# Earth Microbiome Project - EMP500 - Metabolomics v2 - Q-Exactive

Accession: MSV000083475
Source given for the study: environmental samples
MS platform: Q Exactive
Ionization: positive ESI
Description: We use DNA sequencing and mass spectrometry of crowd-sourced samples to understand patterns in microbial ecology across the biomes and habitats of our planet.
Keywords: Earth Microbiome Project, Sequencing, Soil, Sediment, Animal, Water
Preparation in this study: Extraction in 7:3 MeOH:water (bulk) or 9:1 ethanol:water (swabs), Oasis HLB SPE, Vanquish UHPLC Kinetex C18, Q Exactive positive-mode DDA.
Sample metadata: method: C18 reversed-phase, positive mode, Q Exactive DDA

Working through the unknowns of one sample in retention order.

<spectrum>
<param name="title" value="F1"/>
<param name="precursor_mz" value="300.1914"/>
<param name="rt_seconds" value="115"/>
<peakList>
<ion mz="60.0561" intensity="68"/>
<ion mz="101.0603" intensity="8" label="C5H9O2+"/>
<ion mz="112.0505" intensity="7" label="C4H6N3O+"/>
<ion mz="140.0816" intensity="11" label="C6H10N3O+"/>
<ion mz="146.8714" intensity="6"/>
<ion mz="155.1251" intensity="6"/>
<ion mz="282.1808" intensity="19" label="C14H24N3O3+ (loss of H2O)"/>
<ion mz="300.1917" intensity="100" label="C14H26N3O4+ (precursor)"/>
</peakList>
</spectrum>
C14H26N3O4+; most likely C14H25N3O4 as [M+H]+. No structure assigned. This scan alone may not settle the call.

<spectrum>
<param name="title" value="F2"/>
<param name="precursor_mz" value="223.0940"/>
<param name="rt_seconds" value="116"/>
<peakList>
<ion mz="54.0793" intensity="2"/>
<ion mz="59.0495" intensity="6" label="C3H7O+"/>
<ion mz="91.0540" intensity="3" label="C7H7+"/>
<ion mz="95.0491" intensity="3" label="C6H7O+"/>
<ion mz="99.0443" intensity="4" label="C5H7O2+"/>
<ion mz="107.0853" intensity="4" label="C8H11+"/>
<ion mz="109.0646" intensity="4" label="C7H9O+"/>
<ion mz="121.1453" intensity="3"/>
<ion mz="123.0803" intensity="5" label="C8H11O+"/>
<ion mz="137.0592" intensity="3" label="C8H9O2+ (loss of C2H7NaO2)"/>
<ion mz="137.0956" intensity="4" label="C9H13O+ (loss of CH3NaO3)"/>
<ion mz="138.0909" intensity="15"/>
<ion mz="145.1013" intensity="4"/>
<ion mz="147.0801" intensity="5" label="C10H11O+ (loss of H5NaO3)"/>
<ion mz="163.1112" intensity="4"/>
<ion mz="165.0905" intensity="10" label="C10H13O2+ (loss of H3NaO2)"/>
<ion mz="197.2271" intensity="3"/>
<ion mz="205.1225" intensity="6"/>
<ion mz="223.0940" intensity="100" label="C10H16NaO4+ (precursor)"/>
</peakList>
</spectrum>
C10H16NaO4+; most likely C10H16O4 as [M+Na]+. No structure assigned. This scan alone may not settle the call.

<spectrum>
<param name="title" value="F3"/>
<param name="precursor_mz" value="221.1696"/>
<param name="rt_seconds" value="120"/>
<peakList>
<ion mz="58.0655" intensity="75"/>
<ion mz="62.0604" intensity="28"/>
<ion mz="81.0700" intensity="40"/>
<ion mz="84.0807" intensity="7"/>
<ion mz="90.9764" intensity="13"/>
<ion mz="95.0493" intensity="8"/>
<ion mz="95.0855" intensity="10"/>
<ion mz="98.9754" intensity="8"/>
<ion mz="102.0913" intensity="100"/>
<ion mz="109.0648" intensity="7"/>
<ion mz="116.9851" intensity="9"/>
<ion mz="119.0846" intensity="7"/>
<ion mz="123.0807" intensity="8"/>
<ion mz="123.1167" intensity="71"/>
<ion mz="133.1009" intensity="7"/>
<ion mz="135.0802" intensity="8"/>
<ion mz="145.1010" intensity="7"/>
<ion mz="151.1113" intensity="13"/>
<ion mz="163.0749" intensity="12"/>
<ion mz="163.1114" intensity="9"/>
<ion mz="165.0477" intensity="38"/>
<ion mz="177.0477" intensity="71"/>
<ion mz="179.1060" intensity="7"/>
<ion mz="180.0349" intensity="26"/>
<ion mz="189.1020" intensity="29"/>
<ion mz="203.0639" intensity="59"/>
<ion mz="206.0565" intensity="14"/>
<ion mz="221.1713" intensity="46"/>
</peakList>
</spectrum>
Fragments with one fitting formula: 102.0913 C5H12NO+, 62.0604 C2H8NO+, 58.0655 C3H8N+.

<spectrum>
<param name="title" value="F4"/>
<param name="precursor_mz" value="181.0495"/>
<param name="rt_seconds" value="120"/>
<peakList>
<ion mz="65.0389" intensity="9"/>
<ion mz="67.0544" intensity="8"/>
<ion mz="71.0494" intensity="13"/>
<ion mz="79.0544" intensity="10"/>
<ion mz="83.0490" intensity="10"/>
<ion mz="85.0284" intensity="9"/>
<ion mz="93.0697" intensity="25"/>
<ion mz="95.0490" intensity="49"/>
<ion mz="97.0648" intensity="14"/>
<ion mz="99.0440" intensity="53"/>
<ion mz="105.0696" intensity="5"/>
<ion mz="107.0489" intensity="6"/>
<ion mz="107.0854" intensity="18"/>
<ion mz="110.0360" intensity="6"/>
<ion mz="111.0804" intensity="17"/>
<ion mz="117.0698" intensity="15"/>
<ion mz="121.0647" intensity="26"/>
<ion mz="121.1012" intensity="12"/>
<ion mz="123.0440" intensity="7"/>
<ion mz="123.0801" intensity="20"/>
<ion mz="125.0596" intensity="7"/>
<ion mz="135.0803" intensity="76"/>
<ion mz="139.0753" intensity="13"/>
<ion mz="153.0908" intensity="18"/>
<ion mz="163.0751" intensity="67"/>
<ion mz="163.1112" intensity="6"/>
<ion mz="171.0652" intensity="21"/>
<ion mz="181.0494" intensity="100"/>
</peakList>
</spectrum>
Composition C9H9O4+; not identified further.

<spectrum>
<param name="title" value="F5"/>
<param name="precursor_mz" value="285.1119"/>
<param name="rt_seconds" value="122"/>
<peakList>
<ion mz="96.8670" intensity="5"/>
<ion mz="161.0595" intensity="25" label="C10H9O2+"/>
<ion mz="169.0267" intensity="5"/>
<ion mz="221.0587" intensity="24" label="C15H9O2+ (loss of C2H8O2)"/>
<ion mz="225.0911" intensity="50" label="C15H13O2+ (loss of C2H4O2)"/>
<ion mz="253.0858" intensity="100" label="C16H13O3+ (loss of CH4O)"/>
<ion mz="254.0933" intensity="6"/>
<ion mz="256.9838" intensity="5"/>
<ion mz="267.1236" intensity="6"/>
<ion mz="267.1565" intensity="18"/>
<ion mz="270.0894" intensity="7"/>
<ion mz="271.2901" intensity="5"/>
<ion mz="285.1103" intensity="63" label="C17H17O4+ (precursor)"/>
</peakList>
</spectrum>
Tentatively guaiacyl chalcone, COc1cc(C=CC(O)c2ccc(O)c(OC)c2)ccc1O or a related isomer (C17H18O5, [M+H-H2O]+).
Possible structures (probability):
- guaiacyl chalcone, COc1cc(C=CC(O)c2ccc(O)c(OC)c2)ccc1O as [M+H-H2O]+, p=0.47
- COc1cc(C=C=Cc2ccc(O)c(OC)c2)ccc1O as [M+H]+, p=0.04
- not listed, p=0.49

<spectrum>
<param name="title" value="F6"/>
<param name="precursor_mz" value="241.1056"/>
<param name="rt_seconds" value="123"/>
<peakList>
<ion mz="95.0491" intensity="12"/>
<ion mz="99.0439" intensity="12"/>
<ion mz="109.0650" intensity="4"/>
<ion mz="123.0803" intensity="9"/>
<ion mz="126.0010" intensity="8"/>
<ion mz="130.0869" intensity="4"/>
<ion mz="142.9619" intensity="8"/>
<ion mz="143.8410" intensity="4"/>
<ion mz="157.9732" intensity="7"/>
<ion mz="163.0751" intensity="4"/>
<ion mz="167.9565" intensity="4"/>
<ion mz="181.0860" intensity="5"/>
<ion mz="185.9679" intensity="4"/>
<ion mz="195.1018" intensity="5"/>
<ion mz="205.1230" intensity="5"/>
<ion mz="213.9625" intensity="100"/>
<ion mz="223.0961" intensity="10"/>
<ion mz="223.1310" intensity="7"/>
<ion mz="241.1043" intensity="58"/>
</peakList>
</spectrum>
Mass differences fit H2O to 223.0961. Fragments with one fitting formula: 123.0803 C8H11O+, 99.0439 C5H7O2+, 95.0491 C6H7O+.

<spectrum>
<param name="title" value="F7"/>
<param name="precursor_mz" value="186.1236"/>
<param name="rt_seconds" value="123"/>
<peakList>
<ion mz="60.0560" intensity="100"/>
<ion mz="71.0858" intensity="15" label="C5H11+"/>
<ion mz="86.0601" intensity="4" label="C4H8NO+"/>
<ion mz="99.0804" intensity="11" label="C6H11O+ (loss of C2H5N3O)"/>
<ion mz="116.1071" intensity="6" label="C6H14NO+ (loss of C2H2N2O)"/>
<ion mz="123.1169" intensity="4"/>
<ion mz="126.0630" intensity="7"/>
<ion mz="154.0578" intensity="19"/>
<ion mz="155.0658" intensity="6"/>
<ion mz="158.1286" intensity="9" label="C7H16N3O+ (loss of CO)"/>
<ion mz="186.1236" intensity="18" label="C8H16N3O2+ (precursor)"/>
</peakList>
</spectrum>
C8H16N3O2+; most likely C8H15N3O2 as [M+H]+. No structure assigned.

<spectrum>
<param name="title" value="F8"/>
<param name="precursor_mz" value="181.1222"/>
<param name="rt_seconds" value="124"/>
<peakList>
<ion mz="55.0183" intensity="7" label="C3H3O+"/>
<ion mz="65.0390" intensity="15" label="C5H5+"/>
<ion mz="67.0547" intensity="9" label="C5H7+"/>
<ion mz="71.0494" intensity="13" label="C4H7O+"/>
<ion mz="79.0544" intensity="9" label="C6H7+"/>
<ion mz="83.0493" intensity="9" label="C5H7O+ (loss of C6H10O)"/>
<ion mz="85.0285" intensity="11" label="C4H5O2+ (loss of C7H12)"/>
<ion mz="91.0542" intensity="7" label="C7H7+ (loss of C4H10O2)"/>
<ion mz="93.0699" intensity="27" label="C7H9+ (loss of C4H8O2)"/>
<ion mz="95.0491" intensity="58" label="C6H7O+ (loss of C5H10O)"/>
<ion mz="97.0648" intensity="14" label="C6H9O+ (loss of C5H8O)"/>
<ion mz="99.0440" intensity="61" label="C5H7O2+ (loss of C6H10)"/>
<ion mz="107.0854" intensity="18" label="C8H11+ (loss of C3H6O2)"/>
<ion mz="110.0364" intensity="7"/>
<ion mz="111.0804" intensity="18" label="C7H11O+ (loss of C4H6O)"/>
<ion mz="117.0698" intensity="14" label="C9H9+ (loss of C2H8O2)"/>
<ion mz="121.0648" intensity="29" label="C8H9O+ (loss of C3H8O)"/>
<ion mz="121.1011" intensity="12" label="C9H13+ (loss of C2H4O2)"/>
<ion mz="123.0440" intensity="8" label="C7H7O2+ (loss of C4H10)"/>
<ion mz="123.0804" intensity="17" label="C8H11O+ (loss of C3H6O)"/>
<ion mz="135.0804" intensity="88" label="C9H11O+ (loss of C2H6O)"/>
<ion mz="139.0753" intensity="14" label="C8H11O2+ (loss of C3H6)"/>
<ion mz="142.0268" intensity="7"/>
<ion mz="153.0911" intensity="21" label="C9H13O2+ (loss of C2H4)"/>
<ion mz="163.0753" intensity="100"/>
<ion mz="163.1115" intensity="7" label="C11H15O+ (loss of H2O)"/>
<ion mz="171.0651" intensity="28"/>
<ion mz="181.1204" intensity="10" label="C11H17O2+ (precursor)"/>
</peakList>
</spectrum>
Composition C11H17O2+; not identified further.

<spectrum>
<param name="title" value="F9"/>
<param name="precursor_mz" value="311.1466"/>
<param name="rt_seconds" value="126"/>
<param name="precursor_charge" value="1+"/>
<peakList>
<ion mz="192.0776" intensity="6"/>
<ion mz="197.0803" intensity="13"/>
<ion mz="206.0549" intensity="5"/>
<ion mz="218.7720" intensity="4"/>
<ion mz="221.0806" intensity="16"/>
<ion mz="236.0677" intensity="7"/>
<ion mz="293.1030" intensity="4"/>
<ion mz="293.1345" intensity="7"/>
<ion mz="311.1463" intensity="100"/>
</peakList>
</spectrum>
Ion formula probably C14H24NaO6+. This scan alone may not settle the call.

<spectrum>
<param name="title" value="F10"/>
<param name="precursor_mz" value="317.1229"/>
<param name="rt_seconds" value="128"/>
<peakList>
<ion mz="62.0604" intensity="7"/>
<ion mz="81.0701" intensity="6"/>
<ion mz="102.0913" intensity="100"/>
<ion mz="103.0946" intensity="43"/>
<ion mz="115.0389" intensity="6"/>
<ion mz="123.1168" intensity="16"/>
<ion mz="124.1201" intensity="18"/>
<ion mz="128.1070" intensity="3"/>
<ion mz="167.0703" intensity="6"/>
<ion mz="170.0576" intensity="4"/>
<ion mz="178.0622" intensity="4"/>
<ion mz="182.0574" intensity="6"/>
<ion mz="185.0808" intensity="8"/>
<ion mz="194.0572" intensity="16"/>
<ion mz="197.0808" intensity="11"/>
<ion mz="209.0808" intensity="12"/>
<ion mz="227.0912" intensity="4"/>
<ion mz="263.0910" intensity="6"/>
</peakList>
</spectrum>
C14H21O8+; most likely C14H20O8 as [M+H]+. No structure assigned. Much of the strong signal is not assigned to this ion.

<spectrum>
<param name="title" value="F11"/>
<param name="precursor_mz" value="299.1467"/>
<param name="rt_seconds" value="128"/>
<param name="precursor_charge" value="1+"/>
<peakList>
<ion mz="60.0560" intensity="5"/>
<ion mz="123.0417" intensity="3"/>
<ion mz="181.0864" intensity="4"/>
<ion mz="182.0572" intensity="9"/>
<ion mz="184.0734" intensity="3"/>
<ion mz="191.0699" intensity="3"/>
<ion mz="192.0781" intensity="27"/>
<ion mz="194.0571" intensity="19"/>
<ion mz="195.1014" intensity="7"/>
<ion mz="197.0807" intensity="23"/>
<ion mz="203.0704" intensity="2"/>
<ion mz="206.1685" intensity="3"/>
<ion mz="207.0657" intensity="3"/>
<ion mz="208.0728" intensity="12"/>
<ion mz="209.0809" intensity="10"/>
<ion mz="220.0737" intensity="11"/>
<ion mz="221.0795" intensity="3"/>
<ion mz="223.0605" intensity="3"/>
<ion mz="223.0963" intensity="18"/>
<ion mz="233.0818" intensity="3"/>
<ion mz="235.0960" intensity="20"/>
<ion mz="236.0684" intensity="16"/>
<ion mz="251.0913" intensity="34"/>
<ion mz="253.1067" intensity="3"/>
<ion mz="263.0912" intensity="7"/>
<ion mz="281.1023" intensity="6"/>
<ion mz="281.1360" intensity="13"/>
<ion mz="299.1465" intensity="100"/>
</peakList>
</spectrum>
Ion formula probably C13H24NaO6+. This scan alone may not settle the call.

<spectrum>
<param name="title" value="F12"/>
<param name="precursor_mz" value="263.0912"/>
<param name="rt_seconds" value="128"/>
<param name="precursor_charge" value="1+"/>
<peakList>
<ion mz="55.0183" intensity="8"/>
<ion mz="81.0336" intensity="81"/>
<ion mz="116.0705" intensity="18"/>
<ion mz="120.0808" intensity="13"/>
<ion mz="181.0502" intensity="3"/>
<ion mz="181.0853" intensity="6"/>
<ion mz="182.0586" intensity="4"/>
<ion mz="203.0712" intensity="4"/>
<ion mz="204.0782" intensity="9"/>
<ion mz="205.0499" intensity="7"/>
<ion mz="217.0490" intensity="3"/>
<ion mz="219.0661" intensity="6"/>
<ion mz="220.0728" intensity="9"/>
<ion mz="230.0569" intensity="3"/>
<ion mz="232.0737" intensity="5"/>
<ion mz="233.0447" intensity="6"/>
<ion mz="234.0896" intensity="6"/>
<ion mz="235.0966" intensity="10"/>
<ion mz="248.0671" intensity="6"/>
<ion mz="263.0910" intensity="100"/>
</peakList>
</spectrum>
Mass differences fit CO to 235.0966. Fragments with one fitting formula: 120.0808 C8H10N+, 116.0705 C5H10NO2+, 81.0336 C5H5O+. Commonly read as 120.0808 (phenylalanine immonium), though other structures fit.

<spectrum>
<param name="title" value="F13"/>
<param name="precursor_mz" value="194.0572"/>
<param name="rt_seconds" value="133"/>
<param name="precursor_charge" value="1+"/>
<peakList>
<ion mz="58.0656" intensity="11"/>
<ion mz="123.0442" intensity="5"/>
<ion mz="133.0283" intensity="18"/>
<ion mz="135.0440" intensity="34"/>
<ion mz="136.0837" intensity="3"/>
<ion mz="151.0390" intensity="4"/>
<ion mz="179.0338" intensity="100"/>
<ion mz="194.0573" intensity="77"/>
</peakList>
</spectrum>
Probably not a sample metabolite as such: calcium adduct ion, CaC4H14N2O4+.

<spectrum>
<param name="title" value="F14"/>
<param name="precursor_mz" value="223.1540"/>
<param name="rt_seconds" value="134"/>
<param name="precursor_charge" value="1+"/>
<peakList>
<ion mz="71.0494" intensity="6" label="C4H7O+"/>
<ion mz="73.0651" intensity="86" label="C4H9O+"/>
<ion mz="89.0598" intensity="100" label="C4H9O2+"/>
<ion mz="95.0491" intensity="9" label="C6H7O+"/>
<ion mz="95.0856" intensity="6" label="C7H11+"/>
<ion mz="99.0441" intensity="17" label="C5H7O2+"/>
<ion mz="105.0699" intensity="5" label="C8H9+"/>
<ion mz="107.0853" intensity="6" label="C8H11+"/>
<ion mz="109.0646" intensity="6" label="C7H9O+"/>
<ion mz="111.0804" intensity="6" label="C7H11O+"/>
<ion mz="117.0910" intensity="66" label="C6H13O2+"/>
<ion mz="121.1010" intensity="7" label="C9H13+"/>
<ion mz="123.0804" intensity="41" label="C8H11O+"/>
<ion mz="125.0593" intensity="4" label="C7H9O2+ (loss of C3H14O3)"/>
<ion mz="133.0858" intensity="26" label="C6H13O3+ (loss of C4H10O2)"/>
<ion mz="135.0804" intensity="5" label="C9H11O+ (loss of CH12O4)"/>
<ion mz="137.0959" intensity="18" label="C9H13O+ (loss of CH10O4)"/>
<ion mz="145.1008" intensity="6"/>
<ion mz="163.0325" intensity="6"/>
<ion mz="163.0745" intensity="5"/>
<ion mz="163.1116" intensity="11"/>
<ion mz="164.0402" intensity="10"/>
<ion mz="165.0909" intensity="28"/>
<ion mz="177.0477" intensity="24"/>
<ion mz="192.0775" intensity="7"/>
<ion mz="205.0430" intensity="36"/>
<ion mz="205.1224" intensity="11"/>
<ion mz="223.1526" intensity="7" label="C10H23O5+ (precursor)"/>
</peakList>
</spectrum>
[M+H]+ of C10H22O5, probably 3,6,9,12-Tetraoxatetradecan-1-ol, CCOCCOCCOCCOCCO.
Possible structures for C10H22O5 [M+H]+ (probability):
- 3,6,9,12-Tetraoxatetradecan-1-ol, CCOCCOCCOCCOCCO, p=0.71
- not listed, p=0.29

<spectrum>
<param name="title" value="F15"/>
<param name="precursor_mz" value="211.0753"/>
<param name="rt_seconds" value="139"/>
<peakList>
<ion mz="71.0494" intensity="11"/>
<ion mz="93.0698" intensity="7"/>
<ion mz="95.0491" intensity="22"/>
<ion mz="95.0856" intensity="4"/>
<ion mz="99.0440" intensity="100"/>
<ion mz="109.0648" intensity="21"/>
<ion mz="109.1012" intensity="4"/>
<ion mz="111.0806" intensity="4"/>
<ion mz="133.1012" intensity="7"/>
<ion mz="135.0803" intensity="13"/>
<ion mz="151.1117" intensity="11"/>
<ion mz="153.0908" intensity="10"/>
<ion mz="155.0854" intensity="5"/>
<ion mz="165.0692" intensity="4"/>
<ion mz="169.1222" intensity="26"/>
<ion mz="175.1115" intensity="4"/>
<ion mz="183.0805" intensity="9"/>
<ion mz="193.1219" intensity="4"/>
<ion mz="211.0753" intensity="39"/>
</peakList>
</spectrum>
Composition C14H11O2+; not identified further.
